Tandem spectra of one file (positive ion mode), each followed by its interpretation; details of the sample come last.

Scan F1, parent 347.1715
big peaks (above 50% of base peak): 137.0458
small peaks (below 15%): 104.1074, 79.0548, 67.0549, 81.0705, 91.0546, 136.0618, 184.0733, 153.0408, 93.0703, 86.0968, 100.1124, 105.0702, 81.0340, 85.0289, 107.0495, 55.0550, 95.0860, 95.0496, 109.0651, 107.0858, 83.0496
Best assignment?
By mass alone: 107.0495 C7H7O+, 105.0702 C8H9+, 104.1074 C5H14NO+, 100.1124 C6H14N+, 95.0860 C7H11+, 95.0496 C6H7O+, 93.0703 C7H9+, 91.0546 C7H7+, 86.0968 C5H12N+, 85.0289 C4H5O2+, 81.0705 C6H9+, 81.0340 C5H5O+, 79.0548 C6H7+, 67.0549 C5H7+, 55.0550 C4H7+. Candidate ion formulas, none certain: C17H23N4O4+ (score 0.23, explains 95%). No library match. RT 2.3 min.

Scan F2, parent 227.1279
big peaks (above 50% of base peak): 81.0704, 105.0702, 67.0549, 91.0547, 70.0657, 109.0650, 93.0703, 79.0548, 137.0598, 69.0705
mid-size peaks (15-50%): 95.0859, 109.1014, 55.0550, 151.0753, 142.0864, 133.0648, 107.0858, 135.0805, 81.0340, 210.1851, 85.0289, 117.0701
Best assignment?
Mass differences fit C5H8O4 to 95.0859, C6H10O4 to 81.0704. By mass alone: 109.1014 C8H13+, 109.0650 C7H9O+, 107.0858 C8H11+, 105.0702 C8H9+, 95.0859 C7H11+, 93.0703 C7H9+, 91.0547 C7H7+, 85.0289 C4H5O2+, 81.0704 C6H9+, 81.0340 C5H5O+, 79.0548 C6H7+, 70.0657 C4H8N+, 69.0705 C5H9+, 67.0549 C5H7+, 55.0550 C4H7+. Formula: undetermined. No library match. RT 2.3 min.

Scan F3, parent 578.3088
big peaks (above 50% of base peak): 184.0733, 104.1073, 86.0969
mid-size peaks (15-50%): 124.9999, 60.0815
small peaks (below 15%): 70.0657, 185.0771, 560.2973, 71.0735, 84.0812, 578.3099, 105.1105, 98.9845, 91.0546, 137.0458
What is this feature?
By mass alone: 104.1073 C5H14NO+, 86.0969 C5H12N+, 84.0812 C5H10N+, 70.0657 C4H8N+, 60.0815 C3H10N+. Candidate ion formulas, none certain: C32H45NNaO7+ (score 0.30, explains 88%). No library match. RT 2.4 min.

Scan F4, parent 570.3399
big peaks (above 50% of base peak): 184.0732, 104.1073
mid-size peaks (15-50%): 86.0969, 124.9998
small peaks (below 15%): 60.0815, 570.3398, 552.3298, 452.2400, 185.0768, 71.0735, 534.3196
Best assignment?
Tentatively the lipid LPC 18:1;O3 (C26H52NO10P, [M+H]+). A better scan would help confirm this. RT 2.4 min.
Peak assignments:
  60.0815 C3H10N+
  86.0969 C5H12N+
  104.1073 C5H14NO+
  124.9998 C2H6O4P+
  452.2400 C20H39NO8P+
  534.3196 C26H49NO8P+ (2 H2O lost)
  552.3298 C26H51NO9P+ (H2O lost)
  570.3398 C26H53NO10P+ (precursor)

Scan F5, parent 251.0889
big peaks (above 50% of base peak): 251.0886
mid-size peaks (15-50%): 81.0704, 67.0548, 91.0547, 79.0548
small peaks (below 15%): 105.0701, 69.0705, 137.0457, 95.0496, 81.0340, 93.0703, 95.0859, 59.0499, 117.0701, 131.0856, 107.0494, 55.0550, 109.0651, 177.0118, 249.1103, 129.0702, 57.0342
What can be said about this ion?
C11H16NaO5+; most likely C11H16O5 as [M+Na]+. No structure assigned. Another ion of the same compound would help confirm this. RT 2.4 min.
Peak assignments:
  55.0550 C4H7+
  57.0342 C3H5O+
  59.0499 C3H7O+
  67.0548 C5H7+
  69.0705 C5H9+
  79.0548 C6H7+
  81.0340 C5H5O+
  81.0704 C6H9+
  91.0547 C7H7+
  93.0703 C7H9+
  95.0496 C6H7O+
  95.0859 C7H11+
  105.0701 C8H9+
  107.0494 C7H7O+
  109.0651 C7H9O+
  117.0701 C9H9+
  129.0702 C10H9+
  131.0856 C10H11+
  137.0457 C4H9O5+
  251.0886 C11H16NaO5+ (precursor)

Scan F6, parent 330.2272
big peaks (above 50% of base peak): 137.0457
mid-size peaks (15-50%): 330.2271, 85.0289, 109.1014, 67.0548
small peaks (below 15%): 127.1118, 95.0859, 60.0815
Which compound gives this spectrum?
By mass alone: 109.1014 C8H13+, 85.0289 C4H5O2+, 67.0548 C5H7+. Formula: undetermined. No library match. RT 2.4 min.

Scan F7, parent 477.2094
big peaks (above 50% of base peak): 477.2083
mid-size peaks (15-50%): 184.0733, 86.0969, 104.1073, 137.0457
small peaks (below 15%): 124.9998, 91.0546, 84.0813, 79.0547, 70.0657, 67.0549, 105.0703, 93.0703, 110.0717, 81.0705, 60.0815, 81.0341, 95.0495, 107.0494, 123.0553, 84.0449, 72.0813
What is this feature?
By mass alone: 107.0494 C7H7O+, 105.0703 C8H9+, 104.1073 C5H14NO+, 95.0495 C6H7O+, 93.0703 C7H9+, 91.0546 C7H7+, 86.0969 C5H12N+, 84.0813 C5H10N+, 84.0449 C4H6NO+, 81.0705 C6H9+, 81.0341 C5H5O+, 79.0547 C6H7+, 72.0813 C4H10N+, 70.0657 C4H8N+, 67.0549 C5H7+, 60.0815 C3H10N+. Formula: undetermined. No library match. RT 2.4 min.

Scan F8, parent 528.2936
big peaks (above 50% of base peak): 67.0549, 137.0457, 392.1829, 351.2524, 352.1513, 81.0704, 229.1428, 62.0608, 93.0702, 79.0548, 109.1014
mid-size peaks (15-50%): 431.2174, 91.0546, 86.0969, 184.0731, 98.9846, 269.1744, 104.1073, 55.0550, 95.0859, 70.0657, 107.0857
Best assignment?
By mass alone: 109.1014 C8H13+, 107.0857 C8H11+, 104.1073 C5H14NO+, 95.0859 C7H11+, 93.0702 C7H9+, 91.0546 C7H7+, 86.0969 C5H12N+, 81.0704 C6H9+, 79.0548 C6H7+, 70.0657 C4H8N+, 67.0549 C5H7+, 62.0608 C2H8NO+, 55.0550 C4H7+. Formula: undetermined. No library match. RT 2.4 min.

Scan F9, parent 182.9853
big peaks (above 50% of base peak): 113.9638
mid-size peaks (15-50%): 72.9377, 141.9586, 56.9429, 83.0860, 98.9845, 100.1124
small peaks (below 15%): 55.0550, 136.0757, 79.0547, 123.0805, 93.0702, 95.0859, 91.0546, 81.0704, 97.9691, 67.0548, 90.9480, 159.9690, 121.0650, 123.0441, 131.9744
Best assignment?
Likely iron adduct ion: FeC5H7N2O2+. RT 2.4 min.

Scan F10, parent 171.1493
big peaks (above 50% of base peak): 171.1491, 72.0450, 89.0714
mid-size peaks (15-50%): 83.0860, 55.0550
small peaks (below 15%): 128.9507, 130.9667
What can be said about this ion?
C9H19N2O+; most likely C9H18N2O as [M+H]+. No structure assigned. RT 2.4 min.
Ranked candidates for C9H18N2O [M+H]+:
  3-Cyclohexyl-1,1-dimethylurea, CN(C)C(=O)NC1CCCCC1: 0.48
  other: 0.52
Peak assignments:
  55.0550 C4H7+
  72.0450 C3H6NO+ (C6H13N lost)
  83.0860 C6H11+ (C3H8N2O lost)
  89.0714 C3H9N2O+ (C6H10 lost)
  171.1491 C9H19N2O+ (precursor)

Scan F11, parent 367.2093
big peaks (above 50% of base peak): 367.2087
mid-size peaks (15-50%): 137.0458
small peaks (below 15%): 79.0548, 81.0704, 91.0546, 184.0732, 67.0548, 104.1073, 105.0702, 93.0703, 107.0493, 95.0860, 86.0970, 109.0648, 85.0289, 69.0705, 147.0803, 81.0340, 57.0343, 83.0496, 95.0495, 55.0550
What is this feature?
By mass alone: 107.0493 C7H7O+, 105.0702 C8H9+, 104.1073 C5H14NO+, 95.0860 C7H11+, 95.0495 C6H7O+, 93.0703 C7H9+, 91.0546 C7H7+, 86.0970 C5H12N+, 85.0289 C4H5O2+, 83.0496 C5H7O+, 81.0704 C6H9+, 81.0340 C5H5O+, 79.0548 C6H7+, 69.0705 C5H9+, 67.0548 C5H7+, 57.0343 C3H5O+, 55.0550 C4H7+. Formula: undetermined. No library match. RT 2.4 min.

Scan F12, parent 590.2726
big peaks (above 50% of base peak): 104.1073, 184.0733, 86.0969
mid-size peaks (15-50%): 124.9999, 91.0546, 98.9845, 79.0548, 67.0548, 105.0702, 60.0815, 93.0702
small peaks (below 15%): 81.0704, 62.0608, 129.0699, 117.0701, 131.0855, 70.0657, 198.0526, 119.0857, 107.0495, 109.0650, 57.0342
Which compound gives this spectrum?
By mass alone: 131.0855 C10H11+, 129.0699 C10H9+, 119.0857 C9H11+, 117.0701 C9H9+, 109.0650 C7H9O+, 107.0495 C7H7O+, 105.0702 C8H9+, 104.1073 C5H14NO+, 93.0702 C7H9+, 91.0546 C7H7+, 86.0969 C5H12N+, 81.0704 C6H9+, 79.0548 C6H7+, 70.0657 C4H8N+, 67.0548 C5H7+, 62.0608 C2H8NO+, 60.0815 C3H10N+, 57.0342 C3H5O+. Candidate ion formulas, none certain: C27H45NO11P+ (score 0.14, explains 100%). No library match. RT 2.4 min.

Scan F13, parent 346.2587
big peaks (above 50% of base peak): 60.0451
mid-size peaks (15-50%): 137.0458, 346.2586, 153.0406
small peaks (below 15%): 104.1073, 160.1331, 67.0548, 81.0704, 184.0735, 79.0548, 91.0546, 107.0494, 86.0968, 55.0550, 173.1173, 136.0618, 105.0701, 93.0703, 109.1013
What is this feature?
By mass alone: 107.0494 C7H7O+, 104.1073 C5H14NO+, 91.0546 C7H7+, 86.0968 C5H12N+, 81.0704 C6H9+, 79.0548 C6H7+, 67.0548 C5H7+, 60.0451 C2H6NO+. Formula: undetermined. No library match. RT 2.4 min.

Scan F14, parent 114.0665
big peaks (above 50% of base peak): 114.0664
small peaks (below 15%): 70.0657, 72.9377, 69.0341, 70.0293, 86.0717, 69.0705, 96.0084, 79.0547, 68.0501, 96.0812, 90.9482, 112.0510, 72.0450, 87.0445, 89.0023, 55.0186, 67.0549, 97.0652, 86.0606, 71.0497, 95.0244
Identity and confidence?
The ion is C4H8N3O+. A better scan would help confirm this. RT 2.4 min.

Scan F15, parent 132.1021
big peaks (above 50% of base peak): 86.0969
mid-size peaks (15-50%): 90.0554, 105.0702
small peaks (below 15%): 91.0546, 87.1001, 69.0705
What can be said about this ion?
Tentatively Leucine, CC(C)CC(N)C(=O)O or a related isomer (C6H13NO2, [M+H]+). RT 2.4 min.
Ranked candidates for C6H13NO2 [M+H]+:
  Leucine, CC(C)CC(N)C(=O)O: 0.63
  Isoleucine, CCC(C)C(N)C(=O)O: 0.05
  other: 0.32
Peak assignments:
  69.0705 C5H9+ (CH5NO2 lost)
  86.0969 C5H12N+ (CH2O2 lost)
  90.0554 C3H8NO2+ (C3H6 lost)

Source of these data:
Species: Mus musculus
Acquired on: Q Exactive
Extract: methanol-water (1:1)
Material: heart slices
Method: C8 column, positive mode, Q Exactive
Latitude and longitude as deposited: 35.19 N, 97.44 W
Title: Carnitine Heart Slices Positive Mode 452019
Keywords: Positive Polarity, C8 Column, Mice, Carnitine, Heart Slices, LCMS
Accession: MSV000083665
